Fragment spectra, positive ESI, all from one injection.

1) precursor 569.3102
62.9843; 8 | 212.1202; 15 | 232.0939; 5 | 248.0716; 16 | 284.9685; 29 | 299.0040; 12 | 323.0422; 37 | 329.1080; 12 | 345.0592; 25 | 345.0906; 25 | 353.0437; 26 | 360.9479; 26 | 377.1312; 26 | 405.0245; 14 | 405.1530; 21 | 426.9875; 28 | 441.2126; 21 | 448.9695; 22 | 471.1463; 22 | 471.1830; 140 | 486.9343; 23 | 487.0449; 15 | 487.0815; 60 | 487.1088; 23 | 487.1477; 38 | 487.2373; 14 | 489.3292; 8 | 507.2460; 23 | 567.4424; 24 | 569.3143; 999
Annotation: Ion formula probably C24H50NaO13+. This ion alone may not settle the call. RT 0.4 min.

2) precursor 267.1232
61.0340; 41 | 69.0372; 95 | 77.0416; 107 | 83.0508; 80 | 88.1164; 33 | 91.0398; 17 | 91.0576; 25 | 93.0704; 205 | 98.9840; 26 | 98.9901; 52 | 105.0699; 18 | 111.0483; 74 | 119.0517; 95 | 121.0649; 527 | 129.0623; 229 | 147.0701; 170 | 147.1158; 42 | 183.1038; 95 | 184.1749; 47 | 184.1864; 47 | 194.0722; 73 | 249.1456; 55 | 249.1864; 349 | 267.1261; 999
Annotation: Losses from the precursor: C6H10O4 to 121.0649. Fragments with one fitting formula: 93.0704 C7H9+. No formula scored well. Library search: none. RT 0.5 min.

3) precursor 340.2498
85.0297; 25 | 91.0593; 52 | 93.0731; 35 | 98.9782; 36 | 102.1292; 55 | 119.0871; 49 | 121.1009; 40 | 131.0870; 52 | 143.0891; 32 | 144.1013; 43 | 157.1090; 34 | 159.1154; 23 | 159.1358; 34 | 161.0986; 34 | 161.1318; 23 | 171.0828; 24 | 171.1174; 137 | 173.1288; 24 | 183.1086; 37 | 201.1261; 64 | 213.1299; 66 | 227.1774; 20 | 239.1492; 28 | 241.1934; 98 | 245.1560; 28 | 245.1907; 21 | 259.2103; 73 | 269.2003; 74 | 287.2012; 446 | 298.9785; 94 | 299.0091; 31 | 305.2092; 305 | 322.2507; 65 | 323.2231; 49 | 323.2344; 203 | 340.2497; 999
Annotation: Fragments with one fitting formula: 121.1009 C9H13+. No formula scored well. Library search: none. RT 0.5 min.

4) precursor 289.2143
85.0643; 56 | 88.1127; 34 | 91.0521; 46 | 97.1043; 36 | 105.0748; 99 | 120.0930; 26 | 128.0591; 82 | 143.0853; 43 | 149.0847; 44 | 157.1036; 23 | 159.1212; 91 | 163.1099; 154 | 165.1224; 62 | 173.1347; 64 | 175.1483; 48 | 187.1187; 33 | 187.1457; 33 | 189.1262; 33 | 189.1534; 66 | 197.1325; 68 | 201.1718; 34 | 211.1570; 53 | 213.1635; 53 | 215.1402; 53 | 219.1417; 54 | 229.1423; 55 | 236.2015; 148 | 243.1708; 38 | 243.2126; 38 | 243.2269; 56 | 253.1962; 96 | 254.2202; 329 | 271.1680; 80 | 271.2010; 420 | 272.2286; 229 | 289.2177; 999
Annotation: Ion formula probably C19H29O2+. A better scan would help confirm this. RT 0.7 min.

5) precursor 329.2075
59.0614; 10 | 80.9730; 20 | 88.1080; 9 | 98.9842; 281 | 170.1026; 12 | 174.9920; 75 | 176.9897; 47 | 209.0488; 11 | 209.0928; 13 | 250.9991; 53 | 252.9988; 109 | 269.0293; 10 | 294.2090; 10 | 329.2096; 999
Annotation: The ion is C19H30NaO3+. This ion alone may not settle the call. RT 0.7 min.

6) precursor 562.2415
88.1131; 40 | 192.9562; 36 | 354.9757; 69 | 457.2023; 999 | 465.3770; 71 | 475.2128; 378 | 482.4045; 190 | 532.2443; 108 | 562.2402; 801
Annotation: Ranked ion formulas (unconfirmed): C32H36NO8+ (score 0.24, explains 57%). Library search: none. RT 1.1 min.

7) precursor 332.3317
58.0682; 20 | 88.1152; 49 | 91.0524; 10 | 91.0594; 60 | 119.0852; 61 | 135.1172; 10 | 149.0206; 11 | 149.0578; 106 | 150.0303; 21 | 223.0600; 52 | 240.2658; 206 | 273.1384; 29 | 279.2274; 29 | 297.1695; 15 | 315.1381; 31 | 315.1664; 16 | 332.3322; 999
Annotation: The ion is C23H42N+. RT 1.6 min.

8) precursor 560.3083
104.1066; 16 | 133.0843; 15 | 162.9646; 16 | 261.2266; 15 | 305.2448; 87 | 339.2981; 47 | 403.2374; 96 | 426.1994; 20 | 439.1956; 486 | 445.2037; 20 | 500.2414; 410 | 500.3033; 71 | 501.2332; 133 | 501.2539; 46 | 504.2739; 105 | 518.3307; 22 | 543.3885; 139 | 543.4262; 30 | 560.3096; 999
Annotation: Ion formula probably C26H52KNO7P+. A better scan would help confirm this. RT 1.6 min.

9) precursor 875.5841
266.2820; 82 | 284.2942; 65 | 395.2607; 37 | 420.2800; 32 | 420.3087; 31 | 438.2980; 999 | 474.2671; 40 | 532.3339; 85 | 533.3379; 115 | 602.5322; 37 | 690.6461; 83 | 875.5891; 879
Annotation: Ion formula probably C42H89N2O12P2+. This ion alone may not settle the call. Confidence 0.55. RT 2.0 min.
Assigned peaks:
  875.5891 = C42H89N2O12P2+ precursor
  533.3379 = C24H55O8P2+
  438.2980 = C21H45NO6P+
  284.2942 = C18H38NO+

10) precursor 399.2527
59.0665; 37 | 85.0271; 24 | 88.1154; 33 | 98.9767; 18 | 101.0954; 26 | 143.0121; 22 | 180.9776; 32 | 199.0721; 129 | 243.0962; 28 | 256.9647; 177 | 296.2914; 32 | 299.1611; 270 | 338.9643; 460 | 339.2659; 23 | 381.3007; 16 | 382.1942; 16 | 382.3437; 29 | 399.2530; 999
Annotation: Ion formula probably C18H40O7P+. RT 2.0 min.

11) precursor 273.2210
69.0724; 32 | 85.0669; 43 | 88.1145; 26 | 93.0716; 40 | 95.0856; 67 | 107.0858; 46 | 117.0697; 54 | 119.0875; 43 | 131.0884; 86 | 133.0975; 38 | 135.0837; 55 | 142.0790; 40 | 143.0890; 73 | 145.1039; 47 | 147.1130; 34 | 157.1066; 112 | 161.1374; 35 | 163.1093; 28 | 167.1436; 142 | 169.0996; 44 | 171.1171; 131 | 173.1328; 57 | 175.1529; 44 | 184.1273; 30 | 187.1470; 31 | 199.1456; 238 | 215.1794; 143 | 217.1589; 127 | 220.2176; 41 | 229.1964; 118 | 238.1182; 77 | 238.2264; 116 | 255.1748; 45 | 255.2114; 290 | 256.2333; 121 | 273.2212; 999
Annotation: The ion is C19H29O+. RT 2.1 min.

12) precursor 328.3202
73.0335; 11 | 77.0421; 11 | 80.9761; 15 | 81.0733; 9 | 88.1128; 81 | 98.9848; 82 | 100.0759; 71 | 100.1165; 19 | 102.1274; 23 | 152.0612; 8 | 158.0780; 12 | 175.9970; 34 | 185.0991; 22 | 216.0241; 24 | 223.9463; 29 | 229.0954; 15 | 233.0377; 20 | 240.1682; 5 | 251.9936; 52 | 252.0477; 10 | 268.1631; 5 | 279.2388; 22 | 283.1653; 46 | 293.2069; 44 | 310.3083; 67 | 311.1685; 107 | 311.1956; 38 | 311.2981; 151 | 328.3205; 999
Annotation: The ion is C20H42NO2+. RT 2.6 min.

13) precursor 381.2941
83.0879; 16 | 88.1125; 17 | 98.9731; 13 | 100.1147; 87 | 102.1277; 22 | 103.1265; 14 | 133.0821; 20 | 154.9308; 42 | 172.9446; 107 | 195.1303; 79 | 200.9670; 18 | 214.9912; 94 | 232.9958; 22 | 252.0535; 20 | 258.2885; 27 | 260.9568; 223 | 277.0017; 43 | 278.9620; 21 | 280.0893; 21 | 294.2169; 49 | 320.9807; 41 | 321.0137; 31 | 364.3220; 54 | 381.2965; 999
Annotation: Fragments with one fitting formula: 102.1277 C6H16N+, 88.1125 C5H14N+. No formula scored well. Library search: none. RT 2.8 min.

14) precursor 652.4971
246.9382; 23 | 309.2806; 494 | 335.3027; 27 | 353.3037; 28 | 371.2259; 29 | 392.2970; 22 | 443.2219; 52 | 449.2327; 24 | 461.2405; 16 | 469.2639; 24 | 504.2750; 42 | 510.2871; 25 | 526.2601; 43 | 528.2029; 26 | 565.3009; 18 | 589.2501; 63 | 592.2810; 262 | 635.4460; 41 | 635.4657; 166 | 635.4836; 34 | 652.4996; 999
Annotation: The ion is C34H70NO10+. A better scan would help confirm this. RT 2.9 min.

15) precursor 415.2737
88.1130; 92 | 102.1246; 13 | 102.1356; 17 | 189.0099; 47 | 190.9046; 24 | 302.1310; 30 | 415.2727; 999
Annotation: Ion formula probably C28H35N2O+. This ion alone may not settle the call. RT 3.3 min.

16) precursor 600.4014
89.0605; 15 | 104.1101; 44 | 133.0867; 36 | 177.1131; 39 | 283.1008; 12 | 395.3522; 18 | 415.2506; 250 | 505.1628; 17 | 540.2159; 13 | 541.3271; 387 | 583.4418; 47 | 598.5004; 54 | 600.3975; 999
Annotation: Tentatively the lipid LPC 22:1 (C30H60NO7P, [M+Na]+). This ion alone may not settle the call. Confidence 0.57. RT 3.5 min.
Assigned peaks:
  600.3975 = C30H60NNaO7P+ precursor
  541.3271 = C27H51NaO7P+ (loss of C3H9N)

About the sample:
Organism or sample type: Mus musculus
Enos background: +/+
Health: control
Genotype: db/m
Material: sciatic nerve
Project: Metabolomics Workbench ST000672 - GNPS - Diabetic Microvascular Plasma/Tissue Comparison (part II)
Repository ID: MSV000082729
